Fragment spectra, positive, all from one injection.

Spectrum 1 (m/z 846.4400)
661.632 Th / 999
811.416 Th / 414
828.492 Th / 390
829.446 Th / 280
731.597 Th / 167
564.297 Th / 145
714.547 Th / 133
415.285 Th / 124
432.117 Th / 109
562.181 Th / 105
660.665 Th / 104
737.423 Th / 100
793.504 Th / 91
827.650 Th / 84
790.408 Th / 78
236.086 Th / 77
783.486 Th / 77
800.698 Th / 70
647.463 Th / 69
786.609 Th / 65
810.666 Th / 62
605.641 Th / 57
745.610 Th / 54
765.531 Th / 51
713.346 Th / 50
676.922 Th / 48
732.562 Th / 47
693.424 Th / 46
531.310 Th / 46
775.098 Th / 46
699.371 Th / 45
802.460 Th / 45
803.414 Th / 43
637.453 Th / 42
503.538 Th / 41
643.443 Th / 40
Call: Best ion formula, uncertain: C48H64NO12+. This ion alone may not settle the call. Some main peaks are unassigned, so the spectrum may be mixed. tR 725 s.

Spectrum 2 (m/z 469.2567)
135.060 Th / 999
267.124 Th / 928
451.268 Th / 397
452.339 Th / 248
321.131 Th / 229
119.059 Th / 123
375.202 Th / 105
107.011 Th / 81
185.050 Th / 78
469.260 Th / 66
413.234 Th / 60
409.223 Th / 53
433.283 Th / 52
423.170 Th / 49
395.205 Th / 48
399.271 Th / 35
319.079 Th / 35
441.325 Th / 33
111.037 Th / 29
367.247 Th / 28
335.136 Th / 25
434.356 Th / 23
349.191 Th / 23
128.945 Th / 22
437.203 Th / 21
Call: Best ion formula, uncertain: C28H37O6+. This scan alone may not settle the call. Some main peaks are unassigned, so the spectrum may be mixed. tR 726 s.

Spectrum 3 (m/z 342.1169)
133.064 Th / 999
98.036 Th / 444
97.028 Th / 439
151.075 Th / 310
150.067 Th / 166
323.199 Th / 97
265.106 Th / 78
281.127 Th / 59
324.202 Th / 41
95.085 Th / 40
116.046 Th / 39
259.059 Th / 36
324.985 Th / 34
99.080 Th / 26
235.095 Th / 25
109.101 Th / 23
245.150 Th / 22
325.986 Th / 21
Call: Candidate ion formulas, none certain: C15H20NO8+ 0.60; C16H24NO3S2+ 0.08. If C15H20NO8+: main product ions: 265.106 C14H17O5+, 151.075 C9H11O2+, 133.064 C9H9O+, 97.028 C5H5O2+. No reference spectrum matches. tR 730 s.

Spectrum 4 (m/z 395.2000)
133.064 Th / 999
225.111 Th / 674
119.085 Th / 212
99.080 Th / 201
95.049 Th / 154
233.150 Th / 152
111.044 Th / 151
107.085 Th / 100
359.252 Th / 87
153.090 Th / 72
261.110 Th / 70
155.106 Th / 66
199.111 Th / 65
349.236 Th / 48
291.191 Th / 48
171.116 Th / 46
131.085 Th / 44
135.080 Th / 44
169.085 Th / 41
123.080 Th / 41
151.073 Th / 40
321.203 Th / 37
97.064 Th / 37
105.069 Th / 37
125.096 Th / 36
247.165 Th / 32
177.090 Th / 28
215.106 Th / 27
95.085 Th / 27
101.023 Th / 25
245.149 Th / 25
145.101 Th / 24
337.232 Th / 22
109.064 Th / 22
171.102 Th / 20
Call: By mass alone: 155.106 C9H15O2+, 119.085 C9H11+, 111.044 C6H7O2+, 107.085 C8H11+, 99.080 C6H11O+, 95.049 C6H7O+. No formula scored well. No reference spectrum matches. tR 728 s.

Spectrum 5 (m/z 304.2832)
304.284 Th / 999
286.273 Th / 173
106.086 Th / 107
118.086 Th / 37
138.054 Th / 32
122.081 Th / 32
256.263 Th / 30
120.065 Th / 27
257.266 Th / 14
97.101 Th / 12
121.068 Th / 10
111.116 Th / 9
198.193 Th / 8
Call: Tentatively N,N-bis(2-hydroxyethyl)tridecan-1-amine oxide, CCCCCCCCCCCCC[N+]([O-])(CCO)CCO or a related isomer (C17H37NO3, [M+H]+). (p = 0.68). tR 697 s.
Peak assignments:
  97.101 C7H13+
  106.086 C4H12NO2+
  111.116 C8H15+
  118.086 C5H12NO2+
  120.065 C4H10NO3+
  122.081 C4H12NO3+
  256.263 C16H34NO+ (loss of CH4O2)
  286.273 C17H36NO2+ (loss of H2O)
  304.284 precursor
Possible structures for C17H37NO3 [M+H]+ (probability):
  0.68 N,N-bis(2-hydroxyethyl)tridecan-1-amine oxide, CCCCCCCCCCCCC[N+]([O-])(CCO)CCO
  0.32 other

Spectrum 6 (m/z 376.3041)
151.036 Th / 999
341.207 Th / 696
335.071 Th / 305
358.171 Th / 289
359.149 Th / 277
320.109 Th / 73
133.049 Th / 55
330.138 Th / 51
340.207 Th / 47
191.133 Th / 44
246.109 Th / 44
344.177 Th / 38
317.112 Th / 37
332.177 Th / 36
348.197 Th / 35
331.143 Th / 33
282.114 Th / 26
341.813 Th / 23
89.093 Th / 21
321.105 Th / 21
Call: Best ion formula, uncertain: C20H42NO5+. This scan alone may not settle the call. Some main peaks are unassigned, so the spectrum may be mixed. tR 709 s.

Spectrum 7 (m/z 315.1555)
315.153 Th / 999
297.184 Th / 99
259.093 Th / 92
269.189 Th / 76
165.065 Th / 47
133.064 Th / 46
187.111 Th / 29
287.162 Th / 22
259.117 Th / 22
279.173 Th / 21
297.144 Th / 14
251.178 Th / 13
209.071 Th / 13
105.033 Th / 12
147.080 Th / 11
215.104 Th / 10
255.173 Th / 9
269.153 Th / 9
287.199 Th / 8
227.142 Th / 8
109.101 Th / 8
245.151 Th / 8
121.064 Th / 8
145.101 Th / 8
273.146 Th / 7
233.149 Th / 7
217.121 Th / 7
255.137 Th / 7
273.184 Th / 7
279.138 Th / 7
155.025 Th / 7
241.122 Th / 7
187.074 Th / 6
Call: Neutral losses: CO to 287.162, C4H8 to 259.093. By mass alone: 145.101 C11H13+, 121.064 C8H9O+, 109.101 C8H13+. No formula scored well. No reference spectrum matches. tR 742 s.

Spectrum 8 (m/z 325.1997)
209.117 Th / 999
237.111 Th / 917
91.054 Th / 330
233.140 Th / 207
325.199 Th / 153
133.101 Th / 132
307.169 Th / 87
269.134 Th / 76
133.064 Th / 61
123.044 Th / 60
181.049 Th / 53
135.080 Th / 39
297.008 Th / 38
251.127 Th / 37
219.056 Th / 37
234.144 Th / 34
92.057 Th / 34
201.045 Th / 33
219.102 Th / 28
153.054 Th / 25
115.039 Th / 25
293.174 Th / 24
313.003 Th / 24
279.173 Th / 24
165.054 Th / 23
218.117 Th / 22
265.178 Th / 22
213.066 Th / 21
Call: Best ion formula, uncertain: C18H29O5+. This scan alone may not settle the call. (p = 0.72). tR 710 s.
Peak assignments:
  91.054 C7H7+
  123.044 C7H7O2+
  133.064 C9H9O+
  133.101 C10H13+
  181.049 C9H9O4+
  209.117 C12H17O3+
  237.111 C13H17O4+ (loss of C5H12O)
  325.199 precursor

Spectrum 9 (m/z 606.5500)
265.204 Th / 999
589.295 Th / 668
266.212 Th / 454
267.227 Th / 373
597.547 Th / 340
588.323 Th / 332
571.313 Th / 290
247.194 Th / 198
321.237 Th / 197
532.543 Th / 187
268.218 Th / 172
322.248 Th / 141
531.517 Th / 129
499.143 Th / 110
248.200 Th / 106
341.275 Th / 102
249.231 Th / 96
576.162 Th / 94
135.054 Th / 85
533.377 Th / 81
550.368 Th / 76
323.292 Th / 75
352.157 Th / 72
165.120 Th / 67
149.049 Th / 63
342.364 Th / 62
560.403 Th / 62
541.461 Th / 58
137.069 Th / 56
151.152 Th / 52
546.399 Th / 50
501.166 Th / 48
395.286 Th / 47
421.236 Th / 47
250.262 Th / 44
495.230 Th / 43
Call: Best ion formula, uncertain: C39H73O4+. What was isolated is the M+1 isotope of that ion. tR 735 s.

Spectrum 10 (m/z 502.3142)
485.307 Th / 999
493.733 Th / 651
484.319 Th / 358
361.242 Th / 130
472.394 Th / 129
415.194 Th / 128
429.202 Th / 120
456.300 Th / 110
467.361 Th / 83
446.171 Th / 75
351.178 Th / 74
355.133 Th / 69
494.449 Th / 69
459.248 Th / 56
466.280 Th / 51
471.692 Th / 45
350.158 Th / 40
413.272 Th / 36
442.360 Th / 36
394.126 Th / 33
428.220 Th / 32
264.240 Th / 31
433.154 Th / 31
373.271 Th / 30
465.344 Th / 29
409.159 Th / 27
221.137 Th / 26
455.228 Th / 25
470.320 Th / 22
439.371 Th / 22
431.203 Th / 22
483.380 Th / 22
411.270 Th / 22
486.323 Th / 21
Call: Best ion formula, uncertain: C29H44NO6+. This scan alone may not settle the call. Some main peaks are unassigned, so the spectrum may be mixed. tR 722 s.

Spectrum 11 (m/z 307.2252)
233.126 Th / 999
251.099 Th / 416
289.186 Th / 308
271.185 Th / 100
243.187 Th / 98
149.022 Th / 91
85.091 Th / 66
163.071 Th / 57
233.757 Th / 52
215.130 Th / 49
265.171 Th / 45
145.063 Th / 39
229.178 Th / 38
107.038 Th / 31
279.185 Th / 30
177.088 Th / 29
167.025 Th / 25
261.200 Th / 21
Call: Ion formula C19H31O3+; adduct and structure open. This scan alone may not settle the call. Some main peaks are unassigned, so the spectrum may be mixed. tR 718 s.

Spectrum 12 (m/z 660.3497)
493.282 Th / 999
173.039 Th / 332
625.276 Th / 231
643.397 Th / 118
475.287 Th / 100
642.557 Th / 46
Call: Ion formula C39H50NO8+; adduct and structure open. Likely class: Benzene and substituted derivatives. This scan alone may not settle the call. (p = 0.96). tR 699 s.
Peak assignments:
  493.282 C30H39NO5+•

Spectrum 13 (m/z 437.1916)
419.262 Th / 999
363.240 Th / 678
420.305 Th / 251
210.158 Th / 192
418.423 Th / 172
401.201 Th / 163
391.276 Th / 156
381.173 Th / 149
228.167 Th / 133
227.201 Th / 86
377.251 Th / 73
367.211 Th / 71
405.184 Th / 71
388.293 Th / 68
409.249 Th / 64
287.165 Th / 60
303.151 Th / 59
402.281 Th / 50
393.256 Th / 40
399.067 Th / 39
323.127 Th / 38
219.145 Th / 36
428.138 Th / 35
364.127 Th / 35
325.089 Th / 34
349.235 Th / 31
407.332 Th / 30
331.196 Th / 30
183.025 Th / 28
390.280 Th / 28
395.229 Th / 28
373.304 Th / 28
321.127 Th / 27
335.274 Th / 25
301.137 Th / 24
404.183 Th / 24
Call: Best ion formula, uncertain: C24H30NaO6+. Some main peaks are unassigned, so the spectrum may be mixed. tR 702 s.

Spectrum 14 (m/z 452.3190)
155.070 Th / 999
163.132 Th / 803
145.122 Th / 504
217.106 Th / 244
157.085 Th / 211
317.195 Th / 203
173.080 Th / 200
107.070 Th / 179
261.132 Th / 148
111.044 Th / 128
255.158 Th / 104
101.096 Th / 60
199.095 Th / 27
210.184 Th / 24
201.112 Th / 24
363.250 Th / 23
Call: Likely Bis[2-(2-butoxyethoxy)ethyl] hexandioate, CCCCOCCOCCOC(=O)CCCCC(=O)OCCOCCOCCCC (C22H42O8, [M+NH4]+). (p = 0.72). tR 734 s.
Peak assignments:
  101.096 C6H13O+
  107.070 C4H11O3+
  111.044 C6H7O2+
  145.122 C8H17O2+
  155.070 C8H11O3+
  157.085 C8H13O3+
  163.132 C8H19O3+
  173.080 C8H13O4+
  217.106 C10H17O5+
Possible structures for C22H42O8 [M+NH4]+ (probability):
  0.72 Bis[2-(2-butoxyethoxy)ethyl] hexandioate, CCCCOCCOCCOC(=O)CCCCC(=O)OCCOCCOCCCC
  0.07 bis[2-[2-(2-methylpropoxy)ethoxy]ethyl] hexanedioate, CC(C)COCCOCCOC(=O)CCCCC(=O)OCCOCCOCC(C)C
  0.03 bis[2-(2-butoxyethoxy)ethyl] 3-methylpentanedioate, CCCCOCCOCCOC(=O)CC(C)CC(=O)OCCOCCOCCCC
  0.18 other

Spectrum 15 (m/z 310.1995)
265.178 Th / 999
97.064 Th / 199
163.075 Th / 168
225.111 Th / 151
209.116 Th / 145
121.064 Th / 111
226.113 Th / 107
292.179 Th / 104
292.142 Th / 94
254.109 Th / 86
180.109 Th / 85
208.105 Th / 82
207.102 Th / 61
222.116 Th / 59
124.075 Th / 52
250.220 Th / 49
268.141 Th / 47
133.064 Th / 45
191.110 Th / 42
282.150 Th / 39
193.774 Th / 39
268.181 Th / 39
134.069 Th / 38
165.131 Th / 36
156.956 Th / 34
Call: Neutral losses: CH3NO to 265.178. Candidate ion formulas, none certain: C17H28NO4+ 0.59. If C17H28NO4+: fragment formulas: 265.178 C16H25O3+, 225.111 C12H17O4+, 209.116 C12H17O3+, 163.075 C10H11O2+, 133.064 C9H9O+, 124.075 C7H10NO+, 121.064 C8H9O+, 97.064 C6H9O+. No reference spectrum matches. tR 733 s.

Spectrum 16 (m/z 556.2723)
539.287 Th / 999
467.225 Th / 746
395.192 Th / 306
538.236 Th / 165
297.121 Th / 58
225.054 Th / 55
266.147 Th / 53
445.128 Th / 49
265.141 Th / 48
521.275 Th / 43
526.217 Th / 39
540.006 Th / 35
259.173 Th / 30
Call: Best ion formula, uncertain: C27H42NO11+. This scan alone may not settle the call. tR 700 s.

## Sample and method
Organism or sample type: Homo sapiens
Instrument: LTQ Orbitrap Velos
Preparation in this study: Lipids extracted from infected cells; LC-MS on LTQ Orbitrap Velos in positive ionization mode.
Treatment: icSARS-CoV infection
Strain: 2B4
Material: cells
Time: 72 h post-infection
Dose: MOI 5
Method: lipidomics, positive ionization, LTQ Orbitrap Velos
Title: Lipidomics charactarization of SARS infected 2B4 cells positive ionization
Tags: proteomics
